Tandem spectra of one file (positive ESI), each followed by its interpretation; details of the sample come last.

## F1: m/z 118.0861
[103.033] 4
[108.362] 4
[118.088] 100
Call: Composition C5H12NO2+; not identified further. A better scan would help confirm this. It comes off at 3.0 min.

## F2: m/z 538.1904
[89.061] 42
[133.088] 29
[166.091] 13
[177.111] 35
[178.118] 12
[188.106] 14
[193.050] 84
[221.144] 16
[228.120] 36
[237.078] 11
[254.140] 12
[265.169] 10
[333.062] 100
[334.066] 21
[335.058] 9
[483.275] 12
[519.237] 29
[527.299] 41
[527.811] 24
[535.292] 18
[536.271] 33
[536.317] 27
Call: Ranked ion formulas (unconfirmed): C29H32NO7S+ (score 0.08, explains 66%). Fragments with one fitting formula: 89.061 C4H9O2+. Possible markers: 89.061 (polyethylene glycol unit). It comes off at 3.5 min.

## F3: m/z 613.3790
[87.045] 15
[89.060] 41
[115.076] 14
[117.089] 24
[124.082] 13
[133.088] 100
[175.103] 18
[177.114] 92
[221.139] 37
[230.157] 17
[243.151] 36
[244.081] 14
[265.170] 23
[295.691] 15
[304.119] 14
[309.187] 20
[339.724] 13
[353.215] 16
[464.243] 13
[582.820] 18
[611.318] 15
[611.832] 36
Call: Fragments with one fitting formula: 89.060 C4H9O2+, 87.045 C4H7O2+. Possible markers: 89.060 (polyethylene glycol unit). It comes off at 3.6 min.

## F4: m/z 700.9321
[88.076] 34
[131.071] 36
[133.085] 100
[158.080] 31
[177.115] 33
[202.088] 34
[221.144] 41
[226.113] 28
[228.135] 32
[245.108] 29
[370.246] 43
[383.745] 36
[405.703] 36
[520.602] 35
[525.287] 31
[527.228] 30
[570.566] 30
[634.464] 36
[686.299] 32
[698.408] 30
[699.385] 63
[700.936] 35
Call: Fragments with one fitting formula: 88.076 C4H10NO+. It comes off at 3.7 min.

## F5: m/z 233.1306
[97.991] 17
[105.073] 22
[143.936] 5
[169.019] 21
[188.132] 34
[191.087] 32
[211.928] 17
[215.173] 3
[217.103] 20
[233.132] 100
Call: Best ion formula, uncertain: C18H17+. May be an in-source fragment. It comes off at 4.1 min.

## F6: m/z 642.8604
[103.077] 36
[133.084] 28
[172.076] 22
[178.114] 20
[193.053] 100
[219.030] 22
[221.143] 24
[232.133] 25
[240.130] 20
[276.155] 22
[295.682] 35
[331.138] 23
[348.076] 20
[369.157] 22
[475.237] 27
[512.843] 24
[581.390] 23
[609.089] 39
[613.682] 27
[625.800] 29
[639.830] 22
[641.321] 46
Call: Fragments with one fitting formula: 103.077 C5H11O2+. It comes off at 4.1 min.

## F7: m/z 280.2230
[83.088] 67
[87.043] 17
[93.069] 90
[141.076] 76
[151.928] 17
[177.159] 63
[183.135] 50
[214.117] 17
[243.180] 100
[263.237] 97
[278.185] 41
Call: Composition C15H31NNaO2+; not identified further. This ion alone may not settle the call. It comes off at 5.5 min.

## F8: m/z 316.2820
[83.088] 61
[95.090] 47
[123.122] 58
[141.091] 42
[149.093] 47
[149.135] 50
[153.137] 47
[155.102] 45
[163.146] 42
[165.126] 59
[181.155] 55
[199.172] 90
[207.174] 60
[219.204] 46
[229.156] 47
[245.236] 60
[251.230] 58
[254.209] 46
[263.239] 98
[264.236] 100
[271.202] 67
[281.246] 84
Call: Best ion formula, uncertain: C18H38NO3+. A better scan would help confirm this. Some main peaks are unassigned, so the spectrum may be mixed. It comes off at 6.1 min.

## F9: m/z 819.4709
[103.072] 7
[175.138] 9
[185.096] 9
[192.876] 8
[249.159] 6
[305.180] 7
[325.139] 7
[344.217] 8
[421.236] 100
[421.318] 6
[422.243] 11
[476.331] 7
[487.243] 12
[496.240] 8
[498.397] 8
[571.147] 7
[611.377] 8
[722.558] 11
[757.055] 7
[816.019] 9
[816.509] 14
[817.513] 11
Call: [2M+Na]+ of C18H39O7P; best candidate, uncertain: Tri(butoxyethyl)phosphate, CCCCOCCOP(=O)(OCCOCCCC)OCCOCCCC. This ion alone may not settle the call. Confidence 0.55. It comes off at 6.2 min.
Peak formulas, by exact mass: 185.096 C13H13O+

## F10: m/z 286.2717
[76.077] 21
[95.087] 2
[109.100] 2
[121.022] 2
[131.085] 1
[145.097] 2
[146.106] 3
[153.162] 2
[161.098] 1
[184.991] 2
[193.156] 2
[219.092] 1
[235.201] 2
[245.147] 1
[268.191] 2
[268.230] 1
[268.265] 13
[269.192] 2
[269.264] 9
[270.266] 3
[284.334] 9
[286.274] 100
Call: Ion C17H36NO2+, likely [M+H]+ of C17H35NO2; structure open. Confidence 0.81. It comes off at 6.3 min.
Peak formulas, by exact mass: 76.077 C3H10NO+; 95.087 C7H11+; 109.100 C8H13+; 268.265 C17H34NO+; 286.274 C17H36NO2+ (precursor)
Structure candidates for C17H35NO2 [M+H]+, most likely first: N-(2-hydroxypropyl)tetradecanamide, CCCCCCCCCCCCCC(=O)NCC(C)O 0.45; something else 0.55

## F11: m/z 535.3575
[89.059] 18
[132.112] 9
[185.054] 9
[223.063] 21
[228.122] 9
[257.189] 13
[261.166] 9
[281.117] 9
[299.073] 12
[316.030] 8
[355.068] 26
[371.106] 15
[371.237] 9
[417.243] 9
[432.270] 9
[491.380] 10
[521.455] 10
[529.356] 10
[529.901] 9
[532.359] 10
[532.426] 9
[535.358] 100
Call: Fragments with one fitting formula: 132.112 C5H14N3O+, 89.059 C4H9O2+. Possible markers: 89.059 (polyethylene glycol unit). It comes off at 7.7 min.

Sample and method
Sample origin: Homo sapiens
MS platform: maXis
Preparation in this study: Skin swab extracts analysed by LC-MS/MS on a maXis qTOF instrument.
Study design: Skin swab extracts from human subjects, including lesions, were analysed by LC-MS/MS for untargeted metabolomics. Swabs were arranged on two plates, with blanks, pooled QCs, saline and lotion controls.
Sample metadata: material: skin swab extract
Title: skin swabs
Accession: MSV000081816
